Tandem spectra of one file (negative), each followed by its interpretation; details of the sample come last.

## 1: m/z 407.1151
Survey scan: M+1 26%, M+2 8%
intense [40-100%] | 283.167 [C19H23O2- loss of CO5S] / 327.160 [C20H23O4- loss of SO3]
moderate [10-40%] | 212.082
ID: Ion C20H23O7S-, likely [M-H]- of C20H24O7S; structure open. (p = 0.89). RT = 22 s Collision energy 30.

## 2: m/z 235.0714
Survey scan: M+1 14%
intense [40-100%] | 66.000 [C3NO- loss of C8H11NO3] / 90.023 / 112.041 [C5H6NO2- (*C(C#N)C(=O)OCC)]
moderate [10-40%] | 89.014 / 91.031 [C5H3N2- loss of C6H8O4] / 135.019 / 163.050 [C8H7N2O2- loss of C3H4O2] / 235.073 [C11H11N2O4- precursor]
faint [0-10%] | 50.006 / 118.018 / 155.026 / 161.035 [C8H5N2O2- loss of C3H6O2] / 198.912
ID: Likely diethyl (E)-2,4-dicyanopent-2-enedioate, CCOC(=O)C(C#N)=CC(C#N)C(=O)OCC (C11H12N2O4, [M-H]-). Likely class: Carboxylic acids and derivatives. (p = 0.73). RT = 22 s Collision energy 30.
Ranked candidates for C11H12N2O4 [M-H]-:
  diethyl (E)-2,4-dicyanopent-2-enedioate, CCOC(=O)C(C#N)=CC(C#N)C(=O)OCC: 0.73
  something else: 0.27

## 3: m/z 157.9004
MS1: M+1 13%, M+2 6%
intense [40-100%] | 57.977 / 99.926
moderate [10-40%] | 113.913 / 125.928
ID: Reads as inorganic or metal-containing ion. (p = 0.80). RT = 25 s Collision energy 30.

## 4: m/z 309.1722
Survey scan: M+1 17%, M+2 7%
intense [40-100%] | 309.173 [C14H29O5S- precursor]
moderate [10-40%] | 96.959 [HO4S-]
faint [0-10%] | 263.129 [C12H23O4S- loss of C2H6O]
ID: Likely C12-ae1s (tentative), CCCCCCCCCCCCOCCOS(=O)(=O)O or a close isomer (C14H30O5S, [M-H]-). (p = 0.80). RT = 25 s Collision energy 30.
Ranked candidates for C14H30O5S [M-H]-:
  C12-ae1s (tentative), CCCCCCCCCCCCOCCOS(=O)(=O)O: 0.80
  something else: 0.20

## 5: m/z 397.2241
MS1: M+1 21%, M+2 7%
intense [40-100%] | 397.225 [C18H37O7S- precursor]
faint [0-10%] | 96.959 [HO4S-] / 99.008 [C4H3O3-] / 147.014 / 351.185 [C16H31O6S- loss of C2H6O]
ID: Ion formula probably C18H37O7S-. (p = 0.71). RT = 27 s Collision energy 30.
Ranked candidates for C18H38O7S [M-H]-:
  2-[2-(2-dodecoxyethoxy)ethoxy]ethyl hydrogen sulfate, CCCCCCCCCCCCOCCOCCOCCOS(=O)(=O)O: 0.44
  9,10,18-trihydroxyoctadecan-8-yl hydrogen sulfate, CCCCCCCC(OS(=O)(=O)O)C(O)C(O)CCCCCCCCO: 0.04
  something else: 0.52

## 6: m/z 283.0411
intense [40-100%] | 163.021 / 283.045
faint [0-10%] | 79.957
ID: Tentative formulas, best first: C16H11O3S- 0.68; C10H12N4O2PS- 0.11. The first would be C16H12O3S as [M-H]-. The spectrum may be mixed. RT = 22 s Collision energy 30.

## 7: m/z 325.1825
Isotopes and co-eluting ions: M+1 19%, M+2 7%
intense [40-100%] | 325.182 [C18H29O3S- precursor]
faint [0-10%] | 96.959 / 183.011 [C8H7O3S- loss of C10H22] / 184.017
ID: [M-H]- of C18H30O3S; a weak lead is Dodecylbenzenesulfonic acid, CCCCCCCCCCCCc1ccc(S(=O)(=O)O)cc1 or something close to it. Likely class: Benzene and substituted derivatives. (p = 0.53). RT = 27 s Collision energy 30.
Ranked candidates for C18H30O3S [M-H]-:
  Dodecylbenzenesulfonic acid, CCCCCCCCCCCCc1ccc(S(=O)(=O)O)cc1: 0.48
  4-dodecan-3-ylbenzenesulfonic acid, CCCCCCCCCC(CC)c1ccc(S(=O)(=O)O)cc1: 0.12
  something else: 0.40

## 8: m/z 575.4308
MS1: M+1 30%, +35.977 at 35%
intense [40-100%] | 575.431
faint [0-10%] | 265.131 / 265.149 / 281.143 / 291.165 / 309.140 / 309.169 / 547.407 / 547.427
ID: Ion formula probably C35H59O6-. This scan alone may not settle the call. RT = 27 s Collision energy 30.

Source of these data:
Study organism: Galaxea fascicularis, Clavularia inflata
Acquired on: ABI Sciex 6600 TripleTOF
Sample: method: HILIC, negative mode; time: 72 h; treatment: control (27 °C); material: whole coral holobiont
Title: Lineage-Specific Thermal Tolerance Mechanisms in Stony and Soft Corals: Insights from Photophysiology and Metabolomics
